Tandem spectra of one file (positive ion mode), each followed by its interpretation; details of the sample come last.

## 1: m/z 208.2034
strong (>30%): 96.079 [C6H10N+ (C8H16 lost)] 110.095 [C7H12N+ (C7H14 lost)] 208.206 [C14H26N+ precursor]
medium (5-30%): 95.083 [C7H11+ (C7H15N lost)] 97.083 108.079 [C7H10N+ (C7H16 lost)] 122.095 [C8H12N+ (C6H14 lost)]
weak (<5%): 98.058 98.095 109.086 109.100 [C8H13+ (C6H13N lost)] 111.098 123.100 137.119 138.125 169.075
Assignment: Likely formula C14H25N ([M+H]+, ion C14H26N+). A better scan would help confirm this. Estimated probability 0.78. It comes off at 7.3 min.
Chance of each structure for C14H25N [M+H]+: Koreenceine A, CCCCCCCC=CC1=NCCCC1 (35%) | not listed (65%)

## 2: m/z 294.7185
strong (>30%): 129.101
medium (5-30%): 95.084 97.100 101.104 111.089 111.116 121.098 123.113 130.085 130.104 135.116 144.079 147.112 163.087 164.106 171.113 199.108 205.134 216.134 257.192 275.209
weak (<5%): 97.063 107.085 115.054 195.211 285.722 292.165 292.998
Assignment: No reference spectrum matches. No confident formula. It comes off at 7.1 min.

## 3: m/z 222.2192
strong (>30%): 222.222 [C15H28N+ precursor]
medium (5-30%): 95.071 108.079 [C7H10N+ (C8H18 lost)] 122.095 [C8H12N+ (C7H16 lost)] 123.103 136.110 [C9H14N+ (C6H14 lost)]
weak (<5%): 96.078 [C6H10N+ (C9H18 lost)] 97.085 97.100 [C7H13+ (C8H15N lost)] 99.066 101.948 103.052 106.064 107.084 [C8H11+ (C7H17N lost)] 109.086 118.037 119.048 121.062 124.109 126.954 133.099 135.045 137.115 140.142 [C9H18N+ (C6H10 lost)] 150.976 165.055 166.160 178.160 180.175 189.070 192.095 194.191 [C13H24N+ (C2H4 lost)] 207.032 207.198 220.205
Assignment: Likely formula C15H27N ([M+H]+, ion C15H28N+). Estimated probability 0.85. It comes off at 7.7 min.

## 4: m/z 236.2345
strong (>30%): 236.237 [C16H30N+ precursor]
medium (5-30%): 95.071 96.078 [C6H10N+ (C10H20 lost)] 105.066 108.080 [C7H10N+ (C9H20 lost)] 122.096 [C8H12N+ (C8H18 lost)] 123.102 136.111 [C9H14N+ (C7H16 lost)] 221.215
weak (<5%): 95.083 [C7H11+ (C9H19N lost)] 97.099 [C7H13+ (C9H17N lost)] 103.053 106.062 109.084 109.102 [C8H13+ (C8H17N lost)] 110.095 [C7H12N+ (C9H18 lost)] 119.084 [C9H11+ (C7H19N lost)] 121.034 123.080 124.109 126.945 130.072 131.047 132.982 134.097 137.117 138.125 145.938 150.126 [C10H16N+ (C6H14 lost)] 151.137 157.099 178.160 179.932 206.190 [C14H24N+ (C2H6 lost)] 207.196 234.222
Assignment: Ion formula probably C16H30N+. Estimated probability 0.66. It comes off at 8.3 min.

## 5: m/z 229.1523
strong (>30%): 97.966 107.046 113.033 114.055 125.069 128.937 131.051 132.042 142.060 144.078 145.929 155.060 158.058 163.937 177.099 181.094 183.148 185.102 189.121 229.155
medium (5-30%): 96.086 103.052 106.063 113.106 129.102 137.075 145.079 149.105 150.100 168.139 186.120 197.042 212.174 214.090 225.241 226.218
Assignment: Ion formula probably C11H21N2O3+. May be an in-source fragment. It comes off at 5.0 min.

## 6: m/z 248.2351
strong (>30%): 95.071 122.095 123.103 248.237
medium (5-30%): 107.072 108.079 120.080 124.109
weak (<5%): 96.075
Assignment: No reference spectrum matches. Candidate ion formulas, none certain: C17H30N+ (score 0.72, explains 77%). If right, neutral C17H29N, [M+H]+. If C17H30N+: main product ions: 122.095 C8H12N+, 120.080 C8H10N+, 108.079 C7H10N+. It comes off at 8.4 min.

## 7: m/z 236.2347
strong (>30%): 236.237 [C16H30N+ precursor]
medium (5-30%): 95.071 108.079 [C7H10N+ (C9H20 lost)] 122.095 [C8H12N+ (C8H18 lost)] 123.102 124.109 [C8H14N+ (C8H16 lost)] 136.110 [C9H14N+ (C7H16 lost)]
weak (<5%): 96.079 [C6H10N+ (C10H20 lost)] 97.087 98.095 [C6H12N+ (C10H18 lost)] 105.068 [C8H9+ (C8H21N lost)] 106.063 107.082 109.085 110.095 [C7H12N+ (C9H18 lost)] 112.110 [C7H14N+ (C9H16 lost)] 116.056 117.930 120.038 121.082 129.957 130.955 137.113 139.863 150.128 [C10H16N+ (C6H14 lost)] 152.142 [C10H18N+ (C6H12 lost)] 167.160 178.923 192.173 [C13H22N+ (C3H8 lost)] 192.914 195.913 196.206 [C13H26N+ (C3H4 lost)] 207.088 212.057 221.214 234.220
Assignment: Ion formula probably C16H30N+. Estimated probability 0.66. It comes off at 8.2 min.

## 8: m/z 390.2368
strong (>30%): 120.079 [C8H10N+] 129.101 [C6H13N2O+] 132.080 [C9H10N+] 188.144 [C13H18N+] 277.154
medium (5-30%): 95.083 101.105 [C5H13N2+] 103.052 [C8H7+] 105.067 [C3H9N2O2+] 110.070 [C5H8N3+] 115.051 116.069 [C5H10NO2+] 121.083 126.125 [C8H16N+] 128.070 [C6H10NO2+] 130.062 [C9H8N+] 132.100 [C6H14NO2+] 136.075 [C8H10NO+] 144.081 [C10H10N+] 149.023 [C8H5O3+] 171.148 [C9H19N2O+] 172.115 183.151 189.144 195.113 [C10H15N2O2+ (C11H17NO2 lost)] 199.142 [C10H19N2O2+ (C11H13NO2 lost)] 200.148 217.132 [C13H17N2O+ (C8H15NO3 lost)] 229.155 231.149 [C14H19N2O+ (C7H13NO3 lost)] 245.165 [C15H21N2O+ (C6H11NO3 lost)] 253.012 257.196 273.159 [C16H21N2O2+ (C5H11NO2 lost)] 278.156 390.240 [C21H32N3O4+ precursor]
Assignment: Ion formula probably C21H32N3O4+. A better scan would help confirm this. Estimated probability 0.76. It comes off at 6.4 min.

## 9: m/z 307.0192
strong (>30%): 203.027 219.988 [C10H6NOS2+ (C3H5NO2 lost)] 261.015 [C12H9N2OS2+ (CH2O2 lost)] 307.020 [C13H11N2O3S2+ precursor]
medium (5-30%): 100.950 [C3HS2+] 120.042 [C7H6NO+ (C6H5NO2S2 lost)] 129.101 141.977 [C5H4NS2+ (C8H7NO3 lost)] 144.044 [C9H6NO+ (C4H5NO2S2 lost)] 144.079 [C10H10N+ (C3HNO3S2 lost)] 175.033 204.030 205.024 220.990 221.984 229.041 [C12H9N2OS+ (CH2O2S lost)] 262.019 263.011
weak (<5%): 105.000 [C3H5O2S+] 120.079 128.105 146.059 [C9H8NO+ (C4H3NO2S2 lost)] 190.030 288.242
Assignment: [M+H]+ of C13H10N2O3S2; best candidate, uncertain: O=C(O)C1CSC(c2csc(-c3ccccc3O)n2)=N1. Estimated probability 0.69. It comes off at 7.1 min.
Chance of each structure for C13H10N2O3S2 [M+H]+: O=C(O)C1CSC(c2csc(-c3ccccc3O)n2)=N1 (69%) | not listed (31%)

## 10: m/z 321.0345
strong (>30%): 217.042 234.004 [C11H8NOS2+ (C3H5NO2 lost)] 275.030 [C13H11N2OS2+ (CH2O2 lost)] 321.035 [C14H13N2O3S2+ precursor]
medium (5-30%): 100.950 [C3HS2+] 129.100 140.968 141.978 [C5H4NS2+ (C9H9NO3 lost)] 202.019 218.046 218.978 235.008 235.999 243.059 [C13H11N2OS+ (CH2O2S lost)] 260.007 276.034
weak (<5%): 105.000 [C3H5O2S+] 107.046 118.064 [C8H8N+] 262.005 277.026 277.049
Assignment: Likely formula C14H12N2O3S2 ([M+H]+, ion C14H13N2O3S2+). Estimated probability 0.79. It comes off at 7.3 min.
Chance of each structure for C14H12N2O3S2 [M+H]+: COc1ccccc1-c1nc(C2=NC(C(=O)O)CS2)cs1 (in silico) (13%) | not listed (87%)

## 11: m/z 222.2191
strong (>30%): 222.221 [C15H28N+ precursor]
medium (5-30%): 95.084 [C7H11+ (C8H17N lost)] 96.079 [C6H10N+ (C9H18 lost)] 110.095 [C7H12N+ (C8H16 lost)]
weak (<5%): 95.069 96.936 97.081 97.099 [C7H13+ (C8H15N lost)] 98.094 [C6H12N+ (C9H16 lost)] 103.053 107.086 [C8H11+ (C7H17N lost)] 108.079 [C7H10N+ (C8H18 lost)] 109.086 109.101 [C8H13+ (C7H15N lost)] 111.121 119.083 120.056 121.062 121.084 121.102 [C9H13+ (C6H15N lost)] 122.094 [C8H12N+ (C7H16 lost)] 123.117 124.112 [C8H14N+ (C7H14 lost)] 125.112 128.141 [C8H18N+ (C7H10 lost)] 128.962 136.110 [C9H14N+ (C6H14 lost)] 137.119 138.125 [C9H16N+ (C6H12 lost)] 149.020 150.123 165.055 166.156 176.052 191.083 193.202
Assignment: Ion formula probably C15H28N+. A better scan would help confirm this. Estimated probability 0.59. It comes off at 8.0 min.

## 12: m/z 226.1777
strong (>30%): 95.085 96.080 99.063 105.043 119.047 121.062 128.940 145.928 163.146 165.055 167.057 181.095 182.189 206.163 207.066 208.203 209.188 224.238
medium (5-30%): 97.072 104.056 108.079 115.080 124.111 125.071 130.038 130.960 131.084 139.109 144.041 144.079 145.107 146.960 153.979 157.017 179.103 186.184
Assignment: Ion formula probably C13H24NO2+. A better scan would help confirm this. Much of the strong signal is not assigned to this ion. It comes off at 6.8 min.

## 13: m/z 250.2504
strong (>30%): 250.252 [C17H32N+ precursor]
medium (5-30%): 95.071 108.079 [C7H10N+ (C10H22 lost)] 122.095 [C8H12N+ (C9H20 lost)] 123.103 136.111 [C9H14N+ (C8H18 lost)]
weak (<5%): 96.077 105.069 [C8H9+ (C9H23N lost)] 107.071 107.084 [C8H11+ (C9H21N lost)] 109.085 109.099 [C8H13+ (C9H19N lost)] 110.096 [C7H12N+ (C10H20 lost)] 124.110 [C8H14N+ (C9H18 lost)] 125.112 137.115 150.127 194.191 206.188 [C14H24N+ (C3H8 lost)] 234.221 [C16H28N+ (CH4 lost)] 235.230 248.237
Assignment: Likely formula C17H31N ([M+H]+, ion C17H32N+). Estimated probability 0.83. It comes off at 9.0 min.

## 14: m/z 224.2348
strong (>30%): 224.237 [C15H30N+ precursor]
medium (5-30%): 96.079 [C6H10N+ (C9H20 lost)] 97.086
weak (<5%): 95.073 98.058 98.094 [C6H12N+ (C9H18 lost)] 99.064 99.098 100.929 110.094 [C7H12N+ (C8H18 lost)] 112.110 [C7H14N+ (C8H16 lost)] 119.049 124.109 [C8H14N+ (C7H16 lost)] 139.085 145.927 150.042 158.972 165.053 222.219
Assignment: Ion formula probably C15H30N+. A better scan would help confirm this. Estimated probability 0.67. It comes off at 8.5 min.

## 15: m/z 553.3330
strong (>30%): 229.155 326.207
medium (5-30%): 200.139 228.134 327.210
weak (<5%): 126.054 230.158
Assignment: [M+H]+ of C26H44N6O7; a weak lead is CCC(C)C(NC(=O)C(N)CC(N)=O)C(=O)N1CCCC1C(=O)N1CCCC1C(=O)NC(CC(C)C)C(=O)O or something close to it. A better scan would help confirm this. Estimated probability 0.52. It comes off at 5.0 min.
Chance of each structure for C26H44N6O7 [M+H]+: CCC(C)C(NC(=O)C(N)CC(N)=O)C(=O)N1CCCC1C(=O)N1CCCC1C(=O)NC(CC(C)C)C(=O)O (30%) | CCC(C)C(NC(=O)C1CCCN1C(=O)C1CCCN1C(=O)C(NC(=O)C(N)CC(N)=O)C(C)CC)C(=O)O (in silico) (9%) | not listed (61%)

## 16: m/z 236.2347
strong (>30%): 96.079 [C6H10N+ (C10H20 lost)] 236.237 [C16H30N+ precursor]
medium (5-30%): 95.084 [C7H11+ (C9H19N lost)] 110.095 [C7H12N+ (C9H18 lost)]
weak (<5%): 97.084 98.095 [C6H12N+ (C10H18 lost)] 108.079 [C7H10N+ (C9H20 lost)] 109.087 109.098 [C8H13+ (C8H17N lost)] 122.095 [C8H12N+ (C8H18 lost)] 136.111 [C9H14N+ (C7H16 lost)] 137.118
Assignment: Ion formula probably C16H30N+. Estimated probability 0.65. It comes off at 8.6 min.

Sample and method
Species: Xenorhabdus
Acquired on: impact
Preparation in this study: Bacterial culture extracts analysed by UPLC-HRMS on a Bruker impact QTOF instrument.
Data set: Xenorhabdus Photorhabdus GoetheUni
Repository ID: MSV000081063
